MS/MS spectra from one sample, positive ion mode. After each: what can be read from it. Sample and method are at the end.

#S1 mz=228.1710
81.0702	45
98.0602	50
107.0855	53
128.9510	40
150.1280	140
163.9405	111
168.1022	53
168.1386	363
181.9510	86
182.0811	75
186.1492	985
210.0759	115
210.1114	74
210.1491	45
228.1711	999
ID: Low-mass fragments fit 168.1386 C10H18NO+, 150.1280 C10H16N+, 107.0855 C8H11+, 98.0602 C5H8NO+. Observed at 2.6 min.

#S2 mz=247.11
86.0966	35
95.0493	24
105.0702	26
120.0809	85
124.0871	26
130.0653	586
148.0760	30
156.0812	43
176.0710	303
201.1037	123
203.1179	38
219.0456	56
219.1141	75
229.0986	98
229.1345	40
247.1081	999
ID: Low-mass fragments fit 156.0812 C11H10N+, 86.0966 C5H12N+. Observed at 2.6 min.

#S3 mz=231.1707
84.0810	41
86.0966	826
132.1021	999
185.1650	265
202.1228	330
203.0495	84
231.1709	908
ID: Low-mass fragments fit 132.1021 C6H14NO2+, 86.0966 C5H12N+. Possible markers: 86.0966 (leucine or isoleucine immonium). Observed at 2.7 min.

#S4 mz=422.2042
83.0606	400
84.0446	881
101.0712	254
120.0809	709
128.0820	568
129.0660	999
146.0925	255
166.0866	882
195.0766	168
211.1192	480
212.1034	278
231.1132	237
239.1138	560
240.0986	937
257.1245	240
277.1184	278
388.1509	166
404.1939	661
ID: Low-mass fragments fit 146.0925 C5H12N3O2+, 129.0660 C5H9N2O2+, 128.0820 C5H10N3O+, 120.0809 C8H10N+, 101.0712 C4H9N2O+, 84.0446 C4H6NO+, 83.0606 C4H7N2+. Possible markers: 120.0809 (phenylalanine immonium), 84.0446 (glutamate or glutamine fragment). Observed at 2.7 min.

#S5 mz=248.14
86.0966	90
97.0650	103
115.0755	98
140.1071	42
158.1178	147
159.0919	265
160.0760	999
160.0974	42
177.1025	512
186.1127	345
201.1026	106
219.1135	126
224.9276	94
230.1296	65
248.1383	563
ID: Low-mass fragments fit 159.0919 C10H11N2+, 158.1178 C8H16NO2+, 115.0755 C6H11O2+, 97.0650 C6H9O+, 86.0966 C5H12N+. Possible markers: 159.0919 (tryptophan immonium). Observed at 2.7 min.

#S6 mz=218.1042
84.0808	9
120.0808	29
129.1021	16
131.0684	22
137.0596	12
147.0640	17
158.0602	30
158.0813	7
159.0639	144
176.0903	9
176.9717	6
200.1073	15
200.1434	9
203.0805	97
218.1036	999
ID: Low-mass fragments fit 84.0808 C5H10N+. Observed at 2.7 min.

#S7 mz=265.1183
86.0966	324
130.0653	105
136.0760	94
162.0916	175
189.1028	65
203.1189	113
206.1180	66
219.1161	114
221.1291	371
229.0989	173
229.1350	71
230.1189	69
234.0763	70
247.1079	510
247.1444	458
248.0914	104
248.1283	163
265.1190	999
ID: Low-mass fragments fit 136.0760 C8H10NO+, 130.0653 C9H8N+, 86.0966 C5H12N+. Possible markers: 136.0760 (tyrosine immonium), 130.0653 (indole methylene), 86.0966 (leucine or isoleucine immonium). Observed at 2.7 min.

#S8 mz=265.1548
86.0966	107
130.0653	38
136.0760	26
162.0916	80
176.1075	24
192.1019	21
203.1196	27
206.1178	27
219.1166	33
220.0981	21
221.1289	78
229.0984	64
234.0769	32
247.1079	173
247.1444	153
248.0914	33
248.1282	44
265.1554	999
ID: Low-mass fragments fit 136.0760 C8H10NO+, 130.0653 C9H8N+, 86.0966 C5H12N+. Possible markers: 130.0653 (indole methylene), 86.0966 (leucine or isoleucine immonium). Observed at 2.7 min.

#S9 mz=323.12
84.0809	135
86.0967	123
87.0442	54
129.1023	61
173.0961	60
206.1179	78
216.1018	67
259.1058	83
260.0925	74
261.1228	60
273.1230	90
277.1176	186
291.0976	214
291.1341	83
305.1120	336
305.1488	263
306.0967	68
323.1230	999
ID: Low-mass fragments fit 129.1023 C6H13N2O+, 87.0442 C4H7O2+, 86.0967 C5H12N+, 84.0809 C5H10N+. Possible markers: 86.0967 (leucine or isoleucine immonium), 84.0809 (lysine or pipecolate immonium). Observed at 2.7 min.

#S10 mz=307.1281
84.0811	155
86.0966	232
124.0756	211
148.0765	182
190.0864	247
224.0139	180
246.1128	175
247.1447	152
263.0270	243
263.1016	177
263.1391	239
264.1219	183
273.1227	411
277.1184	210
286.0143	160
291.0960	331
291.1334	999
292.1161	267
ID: Low-mass fragments fit 86.0966 C5H12N+, 84.0811 C5H10N+. Possible markers: 86.0966 (leucine or isoleucine immonium), 84.0811 (lysine or pipecolate immonium). Observed at 2.7 min.

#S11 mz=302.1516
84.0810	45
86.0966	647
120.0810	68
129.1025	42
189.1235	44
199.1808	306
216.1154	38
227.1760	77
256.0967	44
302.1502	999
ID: Low-mass fragments fit 129.1025 C6H13N2O+, 120.0810 C8H10N+, 86.0966 C5H12N+, 84.0810 C5H10N+. Possible markers: 86.0966 (leucine or isoleucine immonium). Observed at 2.8 min.

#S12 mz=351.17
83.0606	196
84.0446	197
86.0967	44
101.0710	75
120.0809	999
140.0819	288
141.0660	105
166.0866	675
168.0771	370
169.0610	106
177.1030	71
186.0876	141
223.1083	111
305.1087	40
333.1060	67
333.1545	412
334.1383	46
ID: Low-mass fragments fit 169.0610 C7H9N2O3+, 141.0660 C6H9N2O2+, 140.0819 C6H10N3O+, 120.0809 C8H10N+, 101.0710 C4H9N2O+, 84.0446 C4H6NO+, 83.0606 C4H7N2+. Possible markers: 120.0809 (phenylalanine immonium), 84.0446 (glutamate or glutamine fragment). Observed at 2.8 min.

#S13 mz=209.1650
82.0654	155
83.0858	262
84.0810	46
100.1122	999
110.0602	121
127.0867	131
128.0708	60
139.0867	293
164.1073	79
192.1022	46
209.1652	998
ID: Low-mass fragments fit 164.1073 C10H14NO+, 139.0867 C7H11N2O+, 127.0867 C6H11N2O+, 110.0602 C6H8NO+, 100.1122 C6H14N+, 83.0858 C6H11+, 82.0654 C5H8N+. Observed at 2.8 min.

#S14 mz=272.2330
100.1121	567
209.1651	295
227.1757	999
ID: Low-mass fragments fit 100.1121 C6H14N+. Observed at 2.8 min.

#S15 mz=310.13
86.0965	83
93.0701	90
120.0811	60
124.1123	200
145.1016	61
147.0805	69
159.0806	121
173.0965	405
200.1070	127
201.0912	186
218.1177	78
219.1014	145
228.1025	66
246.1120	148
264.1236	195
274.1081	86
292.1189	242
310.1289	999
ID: Low-mass fragments fit 145.1016 C11H13+, 124.1123 C8H14N+, 120.0811 C8H10N+, 93.0701 C7H9+, 86.0965 C5H12N+. Possible markers: 86.0965 (leucine or isoleucine immonium). Observed at 2.8 min.

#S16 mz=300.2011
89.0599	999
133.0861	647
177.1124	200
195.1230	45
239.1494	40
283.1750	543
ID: Low-mass fragments fit 89.0599 C4H9O2+. Possible markers: 89.0599 (polyethylene glycol unit). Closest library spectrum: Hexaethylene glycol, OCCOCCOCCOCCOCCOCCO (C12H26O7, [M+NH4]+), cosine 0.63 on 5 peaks; too weak to name it. Observed at 2.9 min.

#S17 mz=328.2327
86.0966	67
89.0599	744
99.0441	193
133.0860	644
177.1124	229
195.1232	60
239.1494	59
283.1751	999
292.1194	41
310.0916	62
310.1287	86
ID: Low-mass fragments fit 99.0441 C5H7O2+, 89.0599 C4H9O2+, 86.0966 C5H12N+. Possible markers: 89.0599 (polyethylene glycol unit). Observed at 2.9 min.

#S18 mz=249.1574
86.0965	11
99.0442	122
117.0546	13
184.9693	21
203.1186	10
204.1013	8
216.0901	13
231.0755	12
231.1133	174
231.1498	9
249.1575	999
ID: Low-mass fragments fit 99.0442 C5H7O2+, 86.0965 C5H12N+. Observed at 2.9 min.

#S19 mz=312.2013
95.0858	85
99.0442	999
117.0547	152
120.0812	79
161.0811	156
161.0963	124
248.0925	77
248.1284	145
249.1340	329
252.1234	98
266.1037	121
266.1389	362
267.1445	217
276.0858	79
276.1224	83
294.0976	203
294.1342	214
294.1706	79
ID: Low-mass fragments fit 120.0812 C8H10N+, 99.0442 C5H7O2+, 95.0858 C7H11+. Observed at 2.9 min.

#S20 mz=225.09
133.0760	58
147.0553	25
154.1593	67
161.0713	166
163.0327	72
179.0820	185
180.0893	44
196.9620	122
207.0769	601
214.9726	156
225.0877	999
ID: Low-mass fragments fit 133.0760 C8H9N2+. Observed at 2.9 min.

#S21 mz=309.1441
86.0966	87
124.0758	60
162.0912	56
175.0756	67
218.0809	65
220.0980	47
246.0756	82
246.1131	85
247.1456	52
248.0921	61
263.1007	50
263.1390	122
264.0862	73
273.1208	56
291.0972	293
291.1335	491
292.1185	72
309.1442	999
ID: Low-mass fragments fit 124.0758 C7H10NO+, 86.0966 C5H12N+. Possible markers: 86.0966 (leucine or isoleucine immonium). Observed at 2.9 min.

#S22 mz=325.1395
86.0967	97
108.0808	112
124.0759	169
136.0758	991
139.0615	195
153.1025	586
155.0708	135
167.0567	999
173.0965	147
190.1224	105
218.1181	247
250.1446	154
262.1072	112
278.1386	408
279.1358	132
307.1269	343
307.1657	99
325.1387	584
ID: Low-mass fragments fit 167.0567 C6H7N4O2+, 155.0708 C8H11O3+, 153.1025 C8H13N2O+, 139.0615 C5H7N4O+, 136.0758 C8H10NO+, 124.0759 C7H10NO+, 108.0808 C7H10N+, 86.0967 C5H12N+. Possible markers: 136.0758 (tyrosine immonium). Observed at 3.0 min.

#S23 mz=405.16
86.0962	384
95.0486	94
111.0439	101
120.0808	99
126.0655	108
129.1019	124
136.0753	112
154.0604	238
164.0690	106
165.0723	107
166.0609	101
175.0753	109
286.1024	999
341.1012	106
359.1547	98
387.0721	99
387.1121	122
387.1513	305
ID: Low-mass fragments fit 120.0808 C8H10N+, 86.0962 C5H12N+. Possible markers: 86.0962 (leucine or isoleucine immonium). Observed at 3.0 min.

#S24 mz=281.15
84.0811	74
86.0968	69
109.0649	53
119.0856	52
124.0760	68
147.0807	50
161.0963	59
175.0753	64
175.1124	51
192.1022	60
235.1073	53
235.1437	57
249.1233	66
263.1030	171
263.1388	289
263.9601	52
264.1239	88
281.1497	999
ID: Low-mass fragments fit 124.0760 C7H10NO+, 119.0856 C9H11+, 109.0649 C7H9O+, 86.0968 C5H12N+, 84.0811 C5H10N+. Possible markers: 86.0968 (leucine or isoleucine immonium), 84.0811 (lysine or pipecolate immonium). Observed at 3.0 min.

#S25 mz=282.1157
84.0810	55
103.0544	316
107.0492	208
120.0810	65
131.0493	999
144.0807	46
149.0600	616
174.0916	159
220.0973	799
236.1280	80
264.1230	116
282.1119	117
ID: Low-mass fragments fit 120.0810 C8H10N+, 107.0492 C7H7O+, 103.0544 C8H7+, 84.0810 C5H10N+. Observed at 3.0 min.

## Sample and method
Study organism: Pseudonitzschia
Acquired on: Q-Exactive
Preparation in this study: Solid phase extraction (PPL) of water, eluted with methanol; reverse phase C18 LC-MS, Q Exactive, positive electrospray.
Setting: coastal seawater site
Extract: unfiltered
Material: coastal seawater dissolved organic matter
Data set: Pseudonitzschia Metabolomes
Accession: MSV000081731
